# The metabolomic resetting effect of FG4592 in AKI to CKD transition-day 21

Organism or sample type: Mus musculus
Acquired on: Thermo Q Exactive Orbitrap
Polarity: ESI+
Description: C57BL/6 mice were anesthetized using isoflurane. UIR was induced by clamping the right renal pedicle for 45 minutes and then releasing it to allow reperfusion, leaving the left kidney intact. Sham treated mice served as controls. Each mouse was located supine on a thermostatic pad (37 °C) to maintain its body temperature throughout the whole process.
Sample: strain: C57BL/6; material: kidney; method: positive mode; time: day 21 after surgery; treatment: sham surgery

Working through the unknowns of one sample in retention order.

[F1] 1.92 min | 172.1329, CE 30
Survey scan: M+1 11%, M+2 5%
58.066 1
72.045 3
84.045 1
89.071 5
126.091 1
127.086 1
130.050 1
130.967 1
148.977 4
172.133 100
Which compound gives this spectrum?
Losses from the precursor: C2H6O to 126.091. Ion C9H18NO2+, likely [M+H]+ of C9H17NO2; structure open.

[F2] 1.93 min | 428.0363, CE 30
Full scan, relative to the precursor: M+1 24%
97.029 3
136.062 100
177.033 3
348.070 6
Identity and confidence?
Tentatively Adenosine 5'-diphosphate, Nc1ncnc2c1ncn2C1OC(COP(=O)(O)OP(=O)(O)O)C(O)C1O (C10H15N5O10P2, [M+H]+).
Structure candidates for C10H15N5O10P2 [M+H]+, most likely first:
- Adenosine 5'-diphosphate, Nc1ncnc2c1ncn2C1OC(COP(=O)(O)OP(=O)(O)O)C(O)C1O 0.69
- Adenosine 3',5'-diphosphate, Nc1ncnc2c1ncn2C1OC(COP(=O)(O)O)C(OP(=O)(O)O)C1O 0.05
- not listed 0.26

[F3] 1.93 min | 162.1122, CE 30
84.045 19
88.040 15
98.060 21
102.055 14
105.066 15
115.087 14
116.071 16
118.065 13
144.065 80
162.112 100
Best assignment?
Ion formula probably C7H16NO3+. The spectrum may be mixed.

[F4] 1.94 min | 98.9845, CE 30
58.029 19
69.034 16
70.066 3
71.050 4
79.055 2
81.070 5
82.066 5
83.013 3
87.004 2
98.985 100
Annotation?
No confident formula. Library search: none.

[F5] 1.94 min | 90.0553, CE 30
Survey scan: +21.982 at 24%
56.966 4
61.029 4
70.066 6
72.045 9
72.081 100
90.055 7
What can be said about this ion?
Composition C3H8NO2+; not identified further. Some main peaks are unassigned, so the spectrum may be mixed.

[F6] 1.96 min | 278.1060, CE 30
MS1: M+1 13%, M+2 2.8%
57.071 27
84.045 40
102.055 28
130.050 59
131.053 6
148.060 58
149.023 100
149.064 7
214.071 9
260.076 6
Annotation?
Likely .gamma.-Glutamyl-L-glutamic Acid, NC(CCC(=O)NC(CCC(=O)O)C(=O)O)C(=O)O (C10H16N2O7, [M+H]+). What was isolated is the M+1 isotope of that ion.

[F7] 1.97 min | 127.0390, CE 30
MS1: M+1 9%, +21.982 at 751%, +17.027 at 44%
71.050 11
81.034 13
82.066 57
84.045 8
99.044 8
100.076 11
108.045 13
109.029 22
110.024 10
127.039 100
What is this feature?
Losses from the precursor: H2O to 109.029, CO to 99.044, CH2O2 to 81.034. Peaks explained: 109.029 C6H5O2+, 99.044 C5H7O2+, 81.034 C5H5O+, 71.050 C4H7O+. Ion formula probably C6H7O3+.

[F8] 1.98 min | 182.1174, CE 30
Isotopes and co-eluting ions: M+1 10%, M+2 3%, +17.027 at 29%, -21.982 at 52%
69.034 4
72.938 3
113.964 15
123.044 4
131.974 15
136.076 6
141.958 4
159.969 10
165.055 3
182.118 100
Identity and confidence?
Losses from the precursor: C2H6O to 136.076, C3H9N to 123.044. Ion formula probably C10H16NO2+.

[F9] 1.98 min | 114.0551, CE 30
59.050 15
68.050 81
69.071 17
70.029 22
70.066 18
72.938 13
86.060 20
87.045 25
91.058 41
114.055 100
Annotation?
Losses from the precursor: HCN to 87.045, CH2O2 to 68.050. Assigned ions: 87.045 C4H7O2+, 70.029 C3H4NO+, 68.050 C4H6N+. Ion C5H8NO2+, likely [M+H]+ of C5H7NO2; structure open. The spectrum may be mixed.

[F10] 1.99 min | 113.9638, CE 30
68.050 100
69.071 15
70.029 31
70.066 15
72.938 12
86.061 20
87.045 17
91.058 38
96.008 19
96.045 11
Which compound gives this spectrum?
No confident formula. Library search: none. The spectrum may be mixed.

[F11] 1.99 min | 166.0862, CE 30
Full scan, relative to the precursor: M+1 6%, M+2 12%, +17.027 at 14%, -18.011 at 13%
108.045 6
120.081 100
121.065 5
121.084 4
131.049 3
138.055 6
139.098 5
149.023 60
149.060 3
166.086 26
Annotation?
Losses from the precursor: CH2O2 to 120.081. Likely Phenylalanine, NC(Cc1ccccc1)C(=O)O (C9H11NO2, [M+H]+).
Structure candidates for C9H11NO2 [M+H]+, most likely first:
- Phenylalanine, NC(Cc1ccccc1)C(=O)O 0.83
- not listed 0.17

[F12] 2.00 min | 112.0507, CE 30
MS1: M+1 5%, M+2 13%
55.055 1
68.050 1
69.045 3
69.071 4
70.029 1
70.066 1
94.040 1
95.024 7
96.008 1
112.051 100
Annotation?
Losses from the precursor: NH3 to 95.024, H2O to 94.040, HNCO to 69.045. Fragment formulas: 95.024 C4H3N2O+, 70.029 C3H4NO+, 69.045 C3H5N2+. [M+H]+ of C4H5N3O; a weak lead is Cytosine, N=c1ccnc(O)[nH]1 or something close to it.
Structure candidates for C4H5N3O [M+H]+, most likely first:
- Cytosine, N=c1ccnc(O)[nH]1 0.47
- Isocytosine, Nc1nc(=O)cc[nH]1 0.09
- 1,3-dihydro-1,3,5-triazepin-2-one, O=C1NC=CN=CN1 0.07
- not listed 0.37

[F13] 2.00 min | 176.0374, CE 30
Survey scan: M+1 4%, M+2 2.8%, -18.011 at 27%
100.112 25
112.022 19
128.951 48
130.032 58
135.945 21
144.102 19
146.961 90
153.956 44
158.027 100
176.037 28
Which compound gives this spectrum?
Losses from the precursor: H2O to 158.027, CH2O2 to 130.032, CH2O2 + H2O to 112.022. Fragment formulas: 158.027 C6H8NO2S+, 130.032 C5H8NOS+, 112.022 C5H6NS+. Ion formula probably C6H10NO3S+.

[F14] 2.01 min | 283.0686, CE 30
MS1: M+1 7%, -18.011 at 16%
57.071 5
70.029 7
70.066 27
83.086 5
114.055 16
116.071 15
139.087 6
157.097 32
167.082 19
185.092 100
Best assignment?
Losses from the precursor: H3PO4 to 185.092. Likely NC(COP(=O)(O)O)C(=O)N1CCCC1C(=O)O or a close isomer (C8H15N2O7P, [M+H]+). Likely class: Carboxylic acids and derivatives.
Structure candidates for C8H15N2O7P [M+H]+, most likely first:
- NC(COP(=O)(O)O)C(=O)N1CCCC1C(=O)O 0.74
- not listed 0.26

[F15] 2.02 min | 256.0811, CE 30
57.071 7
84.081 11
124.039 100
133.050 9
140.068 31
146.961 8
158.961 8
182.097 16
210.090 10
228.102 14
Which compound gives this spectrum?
Losses from the precursor: C5H8O4 to 124.039. Ion C11H14NO6+, likely [M+H]+ of C11H13NO6; structure open.
Structure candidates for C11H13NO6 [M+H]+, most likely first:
- ribosylnicotinic acid, O=C([O-])c1ccc[n+](C2OC(CO)C(O)C2O)c1 0.33
- O=C([O-])c1ccc[n+](C2OCC(O)C(O)C2O)c1 0.08
- not listed 0.59

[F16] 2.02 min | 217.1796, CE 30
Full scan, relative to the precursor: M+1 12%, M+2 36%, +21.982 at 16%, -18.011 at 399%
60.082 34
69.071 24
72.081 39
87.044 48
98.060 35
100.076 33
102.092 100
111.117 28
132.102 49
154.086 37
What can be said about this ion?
Low-mass fragments fit 111.117 C8H15+, 87.044 C4H7O2+. No confident formula. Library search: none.

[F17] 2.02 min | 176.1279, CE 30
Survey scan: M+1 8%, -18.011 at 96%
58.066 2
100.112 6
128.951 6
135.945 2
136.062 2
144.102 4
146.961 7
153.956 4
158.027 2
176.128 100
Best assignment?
Losses from the precursor: CH4O to 144.102. Assigned ions: 144.102 C7H14NO2+, 100.112 C6H14N+. Ion formula probably C8H18NO3+.

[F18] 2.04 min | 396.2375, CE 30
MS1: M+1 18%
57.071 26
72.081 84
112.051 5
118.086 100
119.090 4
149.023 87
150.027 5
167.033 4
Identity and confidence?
Low-mass fragments fit 118.086 C5H12NO2+, 72.081 C4H10N+. Ranked ion formulas (unconfirmed): C21H34NO6+ (score 0.82, explains 62%). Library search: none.

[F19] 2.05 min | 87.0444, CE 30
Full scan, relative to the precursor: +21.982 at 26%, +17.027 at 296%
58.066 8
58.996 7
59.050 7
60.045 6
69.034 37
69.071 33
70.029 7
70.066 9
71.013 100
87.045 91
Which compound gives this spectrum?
Losses from the precursor: H2O to 69.034. Ion formula probably C4H7O2+.
Structure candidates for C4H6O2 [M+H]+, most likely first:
- Crotonic acid, CC=CC(=O)O 0.19
- Vinyl acetate, C=COC(C)=O 0.06
- Cyclopropane carboxylic acid, O=C(O)C1CC1 0.04
- not listed 0.71

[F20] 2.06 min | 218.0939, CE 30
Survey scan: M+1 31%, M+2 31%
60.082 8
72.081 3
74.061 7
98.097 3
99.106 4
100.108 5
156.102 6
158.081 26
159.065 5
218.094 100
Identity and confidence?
Low-mass fragments fit 156.102 C8H14NO2+, 98.097 C6H12N+, 74.061 C3H8NO+, 72.081 C4H10N+. No confident formula. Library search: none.

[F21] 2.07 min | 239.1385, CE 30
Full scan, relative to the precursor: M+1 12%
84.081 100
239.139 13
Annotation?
Ion formula probably C12H19N2O3+.

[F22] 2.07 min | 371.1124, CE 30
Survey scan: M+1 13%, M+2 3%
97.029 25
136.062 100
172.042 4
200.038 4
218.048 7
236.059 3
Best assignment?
Peaks explained: 218.048 C8H12NO4S+, 200.038 C8H10NO3S+, 97.029 C5H5O2+. Likely s-adenosyl-l-cysteine, Nc1ncnc2c1ncn2C1OC(CSCC(N)C(=O)O)C(O)C1O (C13H18N6O5S, [M+H]+).
Structure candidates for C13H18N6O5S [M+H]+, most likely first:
- s-adenosyl-l-cysteine, Nc1ncnc2c1ncn2C1OC(CSCC(N)C(=O)O)C(O)C1O 0.72
- not listed 0.28

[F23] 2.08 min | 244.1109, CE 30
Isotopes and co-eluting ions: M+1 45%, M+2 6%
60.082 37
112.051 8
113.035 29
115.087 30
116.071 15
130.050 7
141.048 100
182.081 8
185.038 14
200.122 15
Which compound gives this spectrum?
Losses from the precursor: CO2 to 200.122, C3H9N to 185.038. Low-mass fragments fit 116.071 C5H10NO2+, 115.087 C5H11N2O+, 113.035 C4H5N2O2+, 112.051 C4H6N3O+, 60.082 C3H10N+. No confident formula. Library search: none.

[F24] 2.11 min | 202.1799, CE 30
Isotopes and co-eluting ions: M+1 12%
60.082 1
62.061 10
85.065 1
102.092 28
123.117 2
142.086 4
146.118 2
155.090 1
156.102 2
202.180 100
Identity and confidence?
Likely 4-Hydroxy-1-(2-hydroxyethyl)-2,2,6,6-tetramethylpiperidine, CC1(C)CC(O)CC(C)(C)N1CCO (C11H23NO2, [M+H]+).
Structure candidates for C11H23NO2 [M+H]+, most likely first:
- 4-Hydroxy-1-(2-hydroxyethyl)-2,2,6,6-tetramethylpiperidine, CC1(C)CC(O)CC(C)(C)N1CCO 0.77
- 1-(2-hydroxyethyl)-2,2,5,6-tetramethylpiperidin-4-ol, CC1C(O)CC(C)(C)N(CCO)C1C 0.04
- 1-(2-hydroxyethyl)-2,2,5,5-tetramethylpiperidin-4-ol, CC1(C)CN(CCO)C(C)(C)CC1O 0.04
- not listed 0.15

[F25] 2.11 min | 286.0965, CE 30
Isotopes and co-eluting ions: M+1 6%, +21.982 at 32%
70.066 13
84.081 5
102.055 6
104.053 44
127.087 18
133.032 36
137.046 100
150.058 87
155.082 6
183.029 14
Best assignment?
Ranked ion formulas (unconfirmed): C10H16N5O3S+ (score 0.60, explains 85%). Top candidate: [M+H]+ of C10H15N5O3S. If C10H16N5O3S+: assigned ions: 150.058 C5H12NO2S+, 137.046 C5H5N4O+, 133.032 C5H9O2S+, 104.053 C4H10NS+. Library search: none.

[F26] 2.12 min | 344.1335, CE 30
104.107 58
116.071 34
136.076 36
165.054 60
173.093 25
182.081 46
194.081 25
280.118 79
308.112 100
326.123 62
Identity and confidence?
Losses from the precursor: H2O to 326.123, CH2O2 + H2O to 280.118, C6H10O5 to 182.081. Fragments: 326.123 C15H20NO7+, 280.118 C14H18NO5+, 182.081 C9H12NO3+, 165.054 C9H9O3+, 136.076 C8H10NO+, 104.107 C5H14NO+. Composition C15H22NO8+; not identified further.

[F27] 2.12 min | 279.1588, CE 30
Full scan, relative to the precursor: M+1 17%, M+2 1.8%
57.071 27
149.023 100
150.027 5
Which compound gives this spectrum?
Fragments: 149.023 C8H5O3+, 57.071 C4H9+. [M+H]+ of C16H22O4; a weak lead is Dibutyl phthalate, CCCCOC(=O)c1ccccc1C(=O)OCCCC or something close to it. Likely class: Benzene and substituted derivatives.
Structure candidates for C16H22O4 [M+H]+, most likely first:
- Dibutyl phthalate, CCCCOC(=O)c1ccccc1C(=O)OCCCC 0.55
- Diisobutyl phthalate, CC(C)COC(=O)c1ccccc1C(=O)OCC(C)C 0.11
- not listed 0.34

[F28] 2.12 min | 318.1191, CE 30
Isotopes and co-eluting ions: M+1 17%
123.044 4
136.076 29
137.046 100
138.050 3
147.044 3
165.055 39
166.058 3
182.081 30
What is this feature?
Low-mass fragments fit 137.046 C5H5N4O+, 136.076 C8H10NO+. Possible markers: 136.076 (tyrosine immonium). Ranked ion formulas (unconfirmed): C14H16N5O4+ (score 0.85, explains 89%); C14H24NO3S2+ (score 0.13, explains 92%). Top candidate: [M+H]+ of C14H15N5O4. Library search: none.

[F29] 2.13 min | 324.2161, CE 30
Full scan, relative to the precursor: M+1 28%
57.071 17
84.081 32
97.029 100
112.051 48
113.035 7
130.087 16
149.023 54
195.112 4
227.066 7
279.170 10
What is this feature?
Composition C18H30NO4+; not identified further. A better scan would help confirm this.

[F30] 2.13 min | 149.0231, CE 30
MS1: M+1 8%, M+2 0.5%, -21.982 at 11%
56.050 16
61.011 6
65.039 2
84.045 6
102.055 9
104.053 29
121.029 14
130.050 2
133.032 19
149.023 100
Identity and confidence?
Losses from the precursor: CO to 121.029. Peaks explained: 121.029 C7H5O2+, 65.039 C5H5+. Ion formula probably C8H5O3+. Possibly formed in the source.

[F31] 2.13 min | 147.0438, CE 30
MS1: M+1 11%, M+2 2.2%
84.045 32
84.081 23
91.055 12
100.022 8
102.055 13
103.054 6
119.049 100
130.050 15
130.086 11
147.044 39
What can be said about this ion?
Losses from the precursor: CO to 119.049. Low-mass fragments fit 103.054 C8H7+, 91.055 C7H7+, 84.081 C5H10N+, 84.045 C4H6NO+. Possible markers: 84.081 (lysine or pipecolate immonium), 84.045 (glutamate or glutamine fragment). No confident formula. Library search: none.

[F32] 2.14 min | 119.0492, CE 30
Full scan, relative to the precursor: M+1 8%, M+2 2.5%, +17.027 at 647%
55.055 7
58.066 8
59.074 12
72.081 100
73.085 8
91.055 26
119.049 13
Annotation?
Losses from the precursor: CO to 91.055. Ion formula probably C8H7O+.

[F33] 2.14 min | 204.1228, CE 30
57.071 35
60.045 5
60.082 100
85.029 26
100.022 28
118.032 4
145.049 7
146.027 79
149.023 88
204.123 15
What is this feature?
Composition C9H18NO4+; not identified further. The spectrum may be mixed.

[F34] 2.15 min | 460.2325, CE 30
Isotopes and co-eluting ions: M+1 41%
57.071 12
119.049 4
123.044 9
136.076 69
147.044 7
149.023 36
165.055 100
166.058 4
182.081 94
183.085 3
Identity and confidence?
Low-mass fragments fit 136.076 C8H10NO+, 123.044 C7H7O2+. Possible markers: 136.076 (tyrosine immonium). Ranked ion formulas (unconfirmed): C25H34NO7+ (score 0.90, explains 83%). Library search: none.
